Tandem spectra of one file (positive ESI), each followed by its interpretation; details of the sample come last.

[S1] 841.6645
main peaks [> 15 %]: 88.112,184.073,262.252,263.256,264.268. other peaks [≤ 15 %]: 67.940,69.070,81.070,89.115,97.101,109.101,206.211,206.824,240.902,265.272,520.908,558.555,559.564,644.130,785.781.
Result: The ion is C51H94KO6+. This ion alone may not settle the call. Much of the strong signal is not assigned to this ion. RT 23.9 min. CE 27.5.

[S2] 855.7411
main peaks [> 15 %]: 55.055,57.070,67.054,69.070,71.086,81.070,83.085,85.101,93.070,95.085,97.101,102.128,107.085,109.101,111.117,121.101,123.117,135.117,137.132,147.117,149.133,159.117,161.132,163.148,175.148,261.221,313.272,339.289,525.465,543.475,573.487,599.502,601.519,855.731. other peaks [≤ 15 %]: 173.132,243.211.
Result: Likely formula C55H98O6 ([M+H]+, ion C55H99O6+). Class: Glycerolipids. This scan alone may not settle the call. Estimated probability 0.87. RT 24.0 min. CE 27.5.

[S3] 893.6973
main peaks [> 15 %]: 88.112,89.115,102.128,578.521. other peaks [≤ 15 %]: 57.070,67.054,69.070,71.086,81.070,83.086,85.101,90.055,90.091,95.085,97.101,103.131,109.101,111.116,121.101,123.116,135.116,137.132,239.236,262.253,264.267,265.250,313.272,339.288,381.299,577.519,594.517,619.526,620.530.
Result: Ion formula probably C55H98KO6+. This ion alone may not settle the call. Much of the strong signal is not assigned to this ion. RT 24.0 min. CE 27.5.

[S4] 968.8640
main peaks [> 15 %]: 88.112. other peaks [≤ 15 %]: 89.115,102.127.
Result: Ion formula probably C62H114NO6+. This scan alone may not settle the call. Estimated probability 0.79. RT 24.0 min. CE 27.5.

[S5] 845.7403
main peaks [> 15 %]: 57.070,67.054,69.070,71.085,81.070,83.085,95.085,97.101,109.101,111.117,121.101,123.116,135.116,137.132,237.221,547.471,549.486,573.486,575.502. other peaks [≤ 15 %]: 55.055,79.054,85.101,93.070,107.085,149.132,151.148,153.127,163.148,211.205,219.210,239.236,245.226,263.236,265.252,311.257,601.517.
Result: Ion formula probably C53H98NO6+. RT 24.0 min. CE 27.5.

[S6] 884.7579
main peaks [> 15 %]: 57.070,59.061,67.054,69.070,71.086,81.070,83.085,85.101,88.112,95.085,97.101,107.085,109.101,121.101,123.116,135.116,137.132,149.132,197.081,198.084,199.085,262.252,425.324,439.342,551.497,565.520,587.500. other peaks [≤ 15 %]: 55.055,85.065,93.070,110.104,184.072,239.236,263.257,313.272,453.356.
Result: Fragments with one fitting formula: 109.101 C8H13+, 95.085 C7H11+, 88.112 C5H14N+, 81.070 C6H9+, 57.070 C4H9+. Formula: undetermined. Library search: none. RT 23.8 min. CE 27.5.

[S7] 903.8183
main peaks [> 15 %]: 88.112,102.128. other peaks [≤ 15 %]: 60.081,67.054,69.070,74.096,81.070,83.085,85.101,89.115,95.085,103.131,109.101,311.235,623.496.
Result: The ion is C57H108NO6+. Class: Glycerolipids. What was isolated is the M+1 isotope of that ion. Estimated probability 0.96. RT 23.8 min. CE 27.5.

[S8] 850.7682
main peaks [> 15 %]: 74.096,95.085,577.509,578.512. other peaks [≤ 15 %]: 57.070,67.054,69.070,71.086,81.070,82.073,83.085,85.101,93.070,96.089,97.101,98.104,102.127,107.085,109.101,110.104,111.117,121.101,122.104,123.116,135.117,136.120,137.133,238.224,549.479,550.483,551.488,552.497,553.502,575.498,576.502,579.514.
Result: Fragments with one fitting formula: 109.101 C8H13+, 95.085 C7H11+, 83.085 C6H11+, 81.070 C6H9+, 74.096 C4H12N+. Formula: undetermined. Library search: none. RT 23.9 min. CE 27.5.

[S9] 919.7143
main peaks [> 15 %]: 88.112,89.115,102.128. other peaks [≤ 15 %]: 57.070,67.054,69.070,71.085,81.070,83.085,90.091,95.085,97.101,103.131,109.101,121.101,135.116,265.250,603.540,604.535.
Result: Ion formula probably C57H100KO6+. This ion alone may not settle the call. Much of the strong signal is not assigned to this ion. RT 24.0 min. CE 27.5.

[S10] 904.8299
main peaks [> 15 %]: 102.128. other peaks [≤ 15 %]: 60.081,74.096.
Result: Ion formula probably C57H110NO6+. Estimated probability 0.72. RT 23.9 min. CE 27.5.

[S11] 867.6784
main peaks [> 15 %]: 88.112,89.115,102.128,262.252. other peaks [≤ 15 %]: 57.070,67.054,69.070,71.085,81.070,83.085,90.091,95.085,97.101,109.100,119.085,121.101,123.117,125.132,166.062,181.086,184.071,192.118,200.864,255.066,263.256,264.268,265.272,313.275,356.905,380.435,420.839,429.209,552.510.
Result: Fragments with one fitting formula: 102.128 C6H16N+, 95.085 C7H11+, 88.112 C5H14N+, 81.070 C6H9+. Formula: undetermined. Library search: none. RT 23.9 min. CE 27.5.

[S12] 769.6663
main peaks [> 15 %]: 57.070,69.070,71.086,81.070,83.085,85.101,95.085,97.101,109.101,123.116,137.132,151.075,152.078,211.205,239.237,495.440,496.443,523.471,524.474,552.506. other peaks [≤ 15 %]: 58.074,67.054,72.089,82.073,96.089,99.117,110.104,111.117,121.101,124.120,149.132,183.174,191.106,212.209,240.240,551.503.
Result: Fragments with one fitting formula: 109.101 C8H13+, 95.085 C7H11+, 81.070 C6H9+, 71.086 C5H11+, 57.070 C4H9+. Formula: undetermined. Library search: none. The spectrum may be mixed. RT 24.0 min. CE 27.5.

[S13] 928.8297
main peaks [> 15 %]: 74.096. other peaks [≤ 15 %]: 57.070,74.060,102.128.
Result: Ion formula probably C59H110NO6+. Estimated probability 0.82. RT 24.0 min. CE 27.5.

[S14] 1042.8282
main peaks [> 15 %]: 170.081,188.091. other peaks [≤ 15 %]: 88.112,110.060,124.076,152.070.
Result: Fragments with one fitting formula: 170.081 C8H12NO3+, 152.070 C8H10NO2+, 88.112 C5H14N+. Formula: undetermined. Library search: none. RT 24.0 min. CE 27.5.

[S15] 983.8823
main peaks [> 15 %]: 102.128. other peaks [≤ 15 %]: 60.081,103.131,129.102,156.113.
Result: Ion formula probably C63H116NO6+. Class: Glycerolipids. What was isolated is the M+1 isotope of that ion. Estimated probability 0.84. RT 24.0 min. CE 27.5.

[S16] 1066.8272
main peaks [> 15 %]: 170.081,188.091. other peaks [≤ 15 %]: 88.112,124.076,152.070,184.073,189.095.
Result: Fragments with one fitting formula: 170.081 C8H12NO3+, 152.070 C8H10NO2+. Formula: undetermined. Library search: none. RT 23.8 min. CE 27.5.

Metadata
Instrument: Thermo Q Exactive Orbitrap
Method: positive mode
Run type: pooled QC
Run details: material: Heart; chromatography: Reversed phase; Imtakt Cadenza CD-C18 (150 x 2.1mm, 3um); treatment: Control Diet; genotype: CHCHD10 S55L Het
Title: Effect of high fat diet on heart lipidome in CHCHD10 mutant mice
